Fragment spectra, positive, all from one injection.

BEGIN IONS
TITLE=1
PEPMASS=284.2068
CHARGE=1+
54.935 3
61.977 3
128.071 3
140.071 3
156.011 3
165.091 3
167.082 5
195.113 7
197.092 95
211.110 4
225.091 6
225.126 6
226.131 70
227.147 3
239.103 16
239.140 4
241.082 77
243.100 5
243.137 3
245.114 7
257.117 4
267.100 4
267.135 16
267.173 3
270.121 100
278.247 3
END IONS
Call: Tentative composition C12H30NO6+. A better scan would help confirm this. Some main peaks are unassigned, so the spectrum may be mixed. RT = 75 s

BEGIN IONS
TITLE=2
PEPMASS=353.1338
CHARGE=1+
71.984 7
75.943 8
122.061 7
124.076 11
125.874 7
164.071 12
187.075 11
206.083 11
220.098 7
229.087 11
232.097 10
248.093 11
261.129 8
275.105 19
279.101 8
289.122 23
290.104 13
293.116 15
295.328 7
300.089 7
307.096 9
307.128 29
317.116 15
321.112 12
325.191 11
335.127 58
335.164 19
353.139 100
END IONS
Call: Losses from the precursor: CH2O2 to 307.128. RT = 80 s

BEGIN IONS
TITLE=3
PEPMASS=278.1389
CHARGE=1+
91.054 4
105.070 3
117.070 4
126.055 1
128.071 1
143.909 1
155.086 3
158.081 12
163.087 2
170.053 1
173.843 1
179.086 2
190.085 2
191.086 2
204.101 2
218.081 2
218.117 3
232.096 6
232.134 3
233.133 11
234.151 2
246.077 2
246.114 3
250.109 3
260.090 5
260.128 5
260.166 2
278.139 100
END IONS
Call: Tentative composition C15H20NO4+. RT = 79 s.
Peaks: 91.054 C7H7+ | 105.070 C8H9+ | 117.070 C9H9+ | 126.055 C6H8NO2+ | 128.071 C6H10NO2+ | 155.086 C12H11+ | 158.081 C7H12NO3+ | 179.086 C14H11+ (loss of CH9NO4) | 190.085 C11H12NO2+ (loss of C4H8O2) | 204.101 C12H14NO2+ (loss of C3H6O2) | 218.081 C12H12NO3+ (loss of C3H8O) | 218.117 C13H16NO2+ (loss of C2H4O2) | 232.096 C13H14NO3+ (loss of C2H6O) | 232.134 C14H18NO2+ (loss of CH2O2) | 260.128 C15H18NO3+ (loss of H2O) | 278.139 C15H20NO4+ precursor

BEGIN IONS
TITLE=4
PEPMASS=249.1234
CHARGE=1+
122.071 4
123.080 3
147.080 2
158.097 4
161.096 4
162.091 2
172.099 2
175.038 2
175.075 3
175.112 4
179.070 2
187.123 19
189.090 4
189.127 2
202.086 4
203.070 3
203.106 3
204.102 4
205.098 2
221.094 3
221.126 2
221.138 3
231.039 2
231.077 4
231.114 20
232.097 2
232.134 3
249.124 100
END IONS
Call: Composition C13H17N2O3+; not identified further. RT = 78 s.
Peaks: 123.080 C8H11O+ | 147.080 C10H11O+ | 158.097 C11H12N+ (loss of C2H5NO3) | 161.096 C11H13O+ (loss of C2H4N2O2) | 162.091 C10H12NO+ (loss of C3H5NO2) | 175.038 C10H7O3+ (loss of C3H10N2) | 175.075 C11H11O2+ (loss of C2H6N2O) | 175.112 C12H15O+ (loss of CH2N2O2) | 179.070 C10H11O3+ (loss of C3H6N2) | 187.123 C12H15N2+ (loss of CH2O3) | 189.090 C12H13O2+ (loss of CH4N2O) | 202.086 C12H12NO2+ (loss of CH5NO) | 203.070 C12H11O3+ (loss of CH6N2) | 204.102 C12H14NO2+ (loss of CH3NO) | 205.098 C11H13N2O2+ (loss of C2H4O) | 232.097 C13H14NO3+ (loss of NH3) | 249.124 C13H17N2O3+ precursor

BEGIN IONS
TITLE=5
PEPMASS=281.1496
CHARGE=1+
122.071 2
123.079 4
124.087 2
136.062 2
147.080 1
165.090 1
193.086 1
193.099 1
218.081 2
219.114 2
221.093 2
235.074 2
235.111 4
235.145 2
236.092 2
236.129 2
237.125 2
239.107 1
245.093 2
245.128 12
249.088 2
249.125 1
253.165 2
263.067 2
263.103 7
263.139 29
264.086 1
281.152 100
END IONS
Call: Losses from the precursor: H2O to 263.139, 2 H2O to 245.128. Candidate ion formulas, none certain: C14H21N2O4+, score 0.71. If right, neutral C14H20N2O4, [M+H]+. If C14H21N2O4+: peaks explained: 263.139 C14H19N2O3+, 245.128 C14H17N2O2+, 236.092 C12H14NO4+, 218.081 C12H12NO3+, 193.086 C11H13O3+, 165.090 C10H13O2+, 147.080 C10H11O+. RT = 83 s

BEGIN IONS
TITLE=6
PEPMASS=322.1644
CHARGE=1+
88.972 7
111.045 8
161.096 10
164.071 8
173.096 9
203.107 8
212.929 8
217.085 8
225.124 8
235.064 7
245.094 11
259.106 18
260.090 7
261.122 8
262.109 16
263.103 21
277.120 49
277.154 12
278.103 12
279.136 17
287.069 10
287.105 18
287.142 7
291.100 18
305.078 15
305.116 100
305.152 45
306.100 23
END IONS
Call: Tentative composition C17H24NO5+. This spectrum alone may not be enough to confirm it. Some main peaks are unassigned, so the spectrum may be mixed. RT = 77 s

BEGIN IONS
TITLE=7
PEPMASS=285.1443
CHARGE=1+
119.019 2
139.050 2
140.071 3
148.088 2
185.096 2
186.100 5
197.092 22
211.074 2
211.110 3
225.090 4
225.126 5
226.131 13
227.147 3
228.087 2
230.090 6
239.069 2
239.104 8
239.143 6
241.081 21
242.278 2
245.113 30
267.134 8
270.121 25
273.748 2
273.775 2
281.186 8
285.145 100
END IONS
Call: C13H21N2O5+; most likely C13H20N2O5 as [M+H]+. No structure assigned. RT = 71 s.
Candidates for C13H20N2O5 [M+H]+, with the chance of each: Palythene, CC=CNC1=C(OC)C(=NCC(=O)O)CC(O)(CO)C1 (0.48) | none of these (0.52)
Peaks: 139.050 C6H7N2O2+ | 140.071 C7H10NO2+ | 197.092 C9H13N2O3+ (loss of C4H8O2) | 226.131 C11H18N2O3+• | 228.087 C10H14NO5+ (loss of C3H7N) | 230.090 C9H14N2O5+• | 241.081 C10H13N2O5+ (loss of C3H8) | 245.113 C10H17N2O5+ (loss of C3H4) | 267.134 C13H19N2O4+ (loss of H2O) | 270.121 C12H18N2O5+• | 285.145 C13H21N2O5+ precursor

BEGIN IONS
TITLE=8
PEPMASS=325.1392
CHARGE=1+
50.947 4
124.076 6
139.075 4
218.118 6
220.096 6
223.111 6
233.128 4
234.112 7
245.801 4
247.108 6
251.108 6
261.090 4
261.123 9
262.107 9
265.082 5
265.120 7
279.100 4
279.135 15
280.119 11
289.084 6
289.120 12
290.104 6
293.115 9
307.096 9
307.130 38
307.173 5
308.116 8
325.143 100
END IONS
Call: Losses from the precursor: CH2O2 to 279.135, CH2O2 + H2O to 261.123. Fragments with one fitting formula: 139.075 C8H11O2+, 124.076 C7H10NO+. RT = 85 s

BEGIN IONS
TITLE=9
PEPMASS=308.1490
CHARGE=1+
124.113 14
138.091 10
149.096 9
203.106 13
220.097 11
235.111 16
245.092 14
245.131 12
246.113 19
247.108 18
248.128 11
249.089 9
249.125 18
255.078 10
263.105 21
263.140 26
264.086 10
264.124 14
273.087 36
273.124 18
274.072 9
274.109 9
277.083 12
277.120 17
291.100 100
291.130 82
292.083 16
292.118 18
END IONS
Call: Likely metal adduct ion. RT = 79 s

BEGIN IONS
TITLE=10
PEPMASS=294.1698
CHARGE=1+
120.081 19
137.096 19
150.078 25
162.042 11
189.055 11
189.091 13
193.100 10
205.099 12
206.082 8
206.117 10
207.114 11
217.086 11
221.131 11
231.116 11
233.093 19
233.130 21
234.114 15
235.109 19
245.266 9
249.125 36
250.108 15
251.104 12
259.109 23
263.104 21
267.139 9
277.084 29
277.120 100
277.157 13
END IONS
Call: Tentative composition C16H24NO4+. Some main peaks are unassigned, so the spectrum may be mixed. RT = 76 s

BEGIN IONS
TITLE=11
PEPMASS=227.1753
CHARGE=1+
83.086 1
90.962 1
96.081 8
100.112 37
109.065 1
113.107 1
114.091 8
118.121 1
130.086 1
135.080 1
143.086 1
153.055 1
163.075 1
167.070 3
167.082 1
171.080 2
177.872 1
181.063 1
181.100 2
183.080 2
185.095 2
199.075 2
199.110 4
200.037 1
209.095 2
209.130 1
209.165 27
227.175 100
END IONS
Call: C12H23N2O2+; most likely C12H22N2O2 as [M+H]+. No structure assigned. RT = 83 s.
Candidates for C12H22N2O2 [M+H]+, with the chance of each: 1,8-diazacyclotetradeca-7,14-diene-7,14-diol, OC1=NCCCCCC(O)=NCCCCC1 (0.42) | 1,8-diazacyclotetradecane-2,7-dione, O=C1CCCCC(=O)NCCCCCCN1 (0.11) | 6-(3,4,5,6-tetrahydro-2H-azepin-7-ylamino)hexanoic acid, O=C(O)CCCCCNC1=NCCCCC1 (0.06) | none of these (0.41)
Peaks: 83.086 C6H11+ | 96.081 C6H10N+ | 100.112 C6H14N+ | 114.091 C6H12NO+ | 209.165 C12H21N2O+ (loss of H2O) | 227.175 C12H23N2O2+ precursor

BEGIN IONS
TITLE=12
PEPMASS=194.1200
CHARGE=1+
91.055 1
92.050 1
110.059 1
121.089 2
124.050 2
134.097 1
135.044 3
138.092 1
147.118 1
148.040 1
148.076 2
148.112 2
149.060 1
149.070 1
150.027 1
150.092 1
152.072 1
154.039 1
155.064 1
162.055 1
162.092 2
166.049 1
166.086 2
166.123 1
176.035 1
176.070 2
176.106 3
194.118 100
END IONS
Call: C11H16NO2+; most likely C11H15NO2 as [M+H]+. No structure assigned. RT = 86 s.
Peaks: 91.055 C7H7+ | 92.050 C6H6N+ | 110.059 C6H8NO+ (loss of C5H8O) | 121.089 C8H11N+• | 134.097 C9H12N+ (loss of C2H4O2) | 135.044 C8H7O2+ (loss of C3H9N) | 138.092 C8H12NO+ (loss of C3H4O) | 148.076 C9H10NO+ (loss of C2H6O) | 148.112 C10H14N+ (loss of CH2O2) | 149.060 C9H9O2+ (loss of C2H7N) | 150.092 C9H12NO+ (loss of C2H4O) | 152.072 C8H10NO2+ (loss of C3H6) | 162.092 C10H12NO+ (loss of CH4O) | 166.086 C9H12NO2+ (loss of C2H4) | 166.123 C10H16NO+ (loss of CO) | 176.106 C11H14NO+ (loss of H2O) | 194.118 C11H16NO2+ precursor

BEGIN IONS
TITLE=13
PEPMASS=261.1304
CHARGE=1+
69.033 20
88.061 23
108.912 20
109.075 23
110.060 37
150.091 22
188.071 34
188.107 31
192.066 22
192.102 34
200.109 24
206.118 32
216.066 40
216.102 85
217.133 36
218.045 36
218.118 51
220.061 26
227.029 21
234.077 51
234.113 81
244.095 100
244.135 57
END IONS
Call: Composition C10H22NaO6+; not identified further. This ion alone may not settle the call. Some main peaks are unassigned, so the spectrum may be mixed. RT = 73 s

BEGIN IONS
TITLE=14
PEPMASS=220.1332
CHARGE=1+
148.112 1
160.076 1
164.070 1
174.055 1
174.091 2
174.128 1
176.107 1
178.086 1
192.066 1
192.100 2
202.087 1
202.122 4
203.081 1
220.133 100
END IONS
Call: C13H18NO2+; most likely C13H17NO2 as [M+H]+. No structure assigned. RT = 72 s.
Peaks: 148.112 C10H14N+ (loss of C3H4O2) | 160.076 C10H10NO+ (loss of C3H8O) | 164.070 C9H10NO2+ (loss of C4H8) | 174.091 C11H12NO+ (loss of C2H6O) | 174.128 C12H16N+ (loss of CH2O2) | 176.107 C11H14NO+ (loss of C2H4O) | 178.086 C10H12NO2+ (loss of C3H6) | 202.122 C13H16NO+ (loss of H2O) | 220.133 C13H18NO2+ precursor

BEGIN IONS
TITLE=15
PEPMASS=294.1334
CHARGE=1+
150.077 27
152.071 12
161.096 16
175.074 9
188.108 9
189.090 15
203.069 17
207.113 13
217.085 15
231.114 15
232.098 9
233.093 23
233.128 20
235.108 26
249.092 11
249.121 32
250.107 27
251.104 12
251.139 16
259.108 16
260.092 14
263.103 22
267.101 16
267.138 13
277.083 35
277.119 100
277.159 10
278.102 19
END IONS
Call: Losses from the precursor: C3H9NO2 to 203.069. Fragments with one fitting formula: 152.071 C8H10NO2+, 150.077 C6H8N5+. RT = 84 s

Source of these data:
Source given for the study: environmental samples
Acquired on: Q Exactive
Preparation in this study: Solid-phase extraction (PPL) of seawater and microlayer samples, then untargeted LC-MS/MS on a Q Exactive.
Material: total organic matter
Extract: solid-phase extraction (PPL)
Setting: seaspray mesocosm
Study: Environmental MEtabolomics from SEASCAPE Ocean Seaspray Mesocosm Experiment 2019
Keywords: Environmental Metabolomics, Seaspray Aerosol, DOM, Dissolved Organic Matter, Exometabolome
